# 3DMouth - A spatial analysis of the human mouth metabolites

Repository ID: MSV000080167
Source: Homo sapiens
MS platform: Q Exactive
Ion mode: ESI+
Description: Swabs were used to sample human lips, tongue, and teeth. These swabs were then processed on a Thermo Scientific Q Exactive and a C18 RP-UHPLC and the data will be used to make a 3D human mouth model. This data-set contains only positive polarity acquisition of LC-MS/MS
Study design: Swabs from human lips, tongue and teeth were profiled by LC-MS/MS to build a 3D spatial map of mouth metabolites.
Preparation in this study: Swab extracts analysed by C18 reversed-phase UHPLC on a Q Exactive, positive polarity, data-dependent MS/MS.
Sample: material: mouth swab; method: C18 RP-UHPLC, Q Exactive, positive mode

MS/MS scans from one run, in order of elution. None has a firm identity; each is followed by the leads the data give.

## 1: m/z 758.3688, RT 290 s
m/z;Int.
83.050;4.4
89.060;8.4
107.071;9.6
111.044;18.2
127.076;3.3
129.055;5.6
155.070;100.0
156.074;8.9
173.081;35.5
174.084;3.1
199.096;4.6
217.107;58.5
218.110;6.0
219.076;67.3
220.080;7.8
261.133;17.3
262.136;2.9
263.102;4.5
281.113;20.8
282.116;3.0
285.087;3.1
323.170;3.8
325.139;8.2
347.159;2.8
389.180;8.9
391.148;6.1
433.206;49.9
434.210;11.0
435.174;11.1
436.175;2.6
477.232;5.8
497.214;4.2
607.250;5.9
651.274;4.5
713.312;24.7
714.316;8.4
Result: Precursor loses C2H7N to 713.312. Low-mass fragments fit 107.071 C4H11O3+, 89.060 C4H9O2+.

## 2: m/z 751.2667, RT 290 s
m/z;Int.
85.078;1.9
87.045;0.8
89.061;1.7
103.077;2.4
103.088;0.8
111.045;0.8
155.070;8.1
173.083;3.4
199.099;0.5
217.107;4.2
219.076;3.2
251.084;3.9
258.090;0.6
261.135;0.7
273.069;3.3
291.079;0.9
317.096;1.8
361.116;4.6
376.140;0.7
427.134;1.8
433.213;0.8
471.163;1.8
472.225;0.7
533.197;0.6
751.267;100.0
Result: Low-mass fragments fit 111.045 C6H7O2+, 103.088 C4H11N2O+, 103.077 C5H11O2+, 89.061 C4H9O2+, 87.045 C4H7O2+, 85.078 C4H9N2+. Possible markers: 89.061 (polyethylene glycol unit).

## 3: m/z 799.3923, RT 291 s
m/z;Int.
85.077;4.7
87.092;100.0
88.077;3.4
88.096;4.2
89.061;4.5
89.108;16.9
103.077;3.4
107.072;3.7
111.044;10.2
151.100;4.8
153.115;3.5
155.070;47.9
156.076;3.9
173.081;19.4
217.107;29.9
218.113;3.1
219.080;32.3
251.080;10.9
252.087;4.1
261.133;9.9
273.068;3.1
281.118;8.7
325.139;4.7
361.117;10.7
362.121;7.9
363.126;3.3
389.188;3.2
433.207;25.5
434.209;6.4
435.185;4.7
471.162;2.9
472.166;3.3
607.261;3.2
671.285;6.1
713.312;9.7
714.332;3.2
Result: Low-mass fragments fit 89.108 C4H13N2+, 87.092 C4H11N2+.

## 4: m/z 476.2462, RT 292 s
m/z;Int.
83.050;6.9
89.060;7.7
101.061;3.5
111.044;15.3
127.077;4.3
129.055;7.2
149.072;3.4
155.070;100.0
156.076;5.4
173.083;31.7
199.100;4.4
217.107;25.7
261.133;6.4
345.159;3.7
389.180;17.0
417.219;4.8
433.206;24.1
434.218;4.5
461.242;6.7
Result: Tentative formulas, best first: C22H38NO10+ 0.12. Low-mass fragments fit 89.060 C4H9O2+.

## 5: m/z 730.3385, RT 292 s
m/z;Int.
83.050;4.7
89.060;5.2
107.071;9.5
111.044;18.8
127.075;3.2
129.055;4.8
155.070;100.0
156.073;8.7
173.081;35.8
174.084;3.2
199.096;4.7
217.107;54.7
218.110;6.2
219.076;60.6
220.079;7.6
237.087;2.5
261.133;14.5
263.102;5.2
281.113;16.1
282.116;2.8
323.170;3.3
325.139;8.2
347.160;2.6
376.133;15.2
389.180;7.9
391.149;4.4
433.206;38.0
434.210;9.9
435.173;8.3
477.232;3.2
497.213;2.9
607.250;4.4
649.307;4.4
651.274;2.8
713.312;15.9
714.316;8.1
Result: Precursor loses NH3 to 713.312. Low-mass fragments fit 107.071 C4H11O3+, 89.060 C4H9O2+.

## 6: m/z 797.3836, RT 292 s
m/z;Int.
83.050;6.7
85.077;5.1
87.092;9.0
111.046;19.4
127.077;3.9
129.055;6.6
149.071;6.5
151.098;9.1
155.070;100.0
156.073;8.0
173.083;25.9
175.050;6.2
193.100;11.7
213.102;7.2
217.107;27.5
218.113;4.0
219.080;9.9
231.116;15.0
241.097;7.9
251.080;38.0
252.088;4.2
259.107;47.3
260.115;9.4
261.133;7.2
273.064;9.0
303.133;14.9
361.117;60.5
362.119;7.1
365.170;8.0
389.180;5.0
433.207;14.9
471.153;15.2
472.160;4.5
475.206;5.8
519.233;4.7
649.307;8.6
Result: Low-mass fragments fit 111.046 C6H7O2+, 87.092 C4H11N2+, 85.077 C4H9N2+.

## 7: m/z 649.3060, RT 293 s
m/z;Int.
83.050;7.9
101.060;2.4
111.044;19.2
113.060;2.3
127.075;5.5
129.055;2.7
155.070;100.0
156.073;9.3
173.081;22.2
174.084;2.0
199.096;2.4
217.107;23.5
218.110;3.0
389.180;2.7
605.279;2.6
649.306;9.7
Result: Best ion formula, uncertain: C30H49O15+. Estimated probability 0.66.
Assigned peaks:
m/z 649.306 C30H49O15+ (precursor)
m/z 217.107 C10H17O5+
m/z 173.081 C8H13O4+
m/z 127.075 C7H11O2+
m/z 111.044 C6H7O2+
m/z 83.050 C5H7O+
Ranked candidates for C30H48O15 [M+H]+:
O=C1CCCCC(=O)OCCOCCOC(=O)CCCCC(=O)OCCOCCOC(=O)CCCCC(=O)OCCOCCO1 (in silico), p=22%
not listed, p=78%

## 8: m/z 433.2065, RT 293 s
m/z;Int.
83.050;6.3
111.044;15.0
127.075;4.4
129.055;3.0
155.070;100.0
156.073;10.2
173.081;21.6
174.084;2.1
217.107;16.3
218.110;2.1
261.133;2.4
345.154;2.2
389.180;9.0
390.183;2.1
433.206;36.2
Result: Tentatively 1,4,7,14,17,20-hexaoxacyclohexacosane-8,13,21,26-tetrone, O=C1CCCCC(=O)OCCOCCOC(=O)CCCCC(=O)OCCOCCO1 (C20H32O10, [M+H]+). Estimated probability 0.67.
Assigned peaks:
m/z 433.206 C20H33O10+ (precursor)
m/z 389.180 C18H29O9+
m/z 217.107 C10H17O5+
m/z 173.081 C8H13O4+
m/z 127.075 C7H11O2+
m/z 111.044 C6H7O2+
m/z 83.050 C5H7O+
Ranked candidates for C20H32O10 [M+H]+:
1,4,7,14,17,20-hexaoxacyclohexacosane-8,13,21,26-tetrone, O=C1CCCCC(=O)OCCOCCOC(=O)CCCCC(=O)OCCOCCO1, p=67%
not listed, p=33%
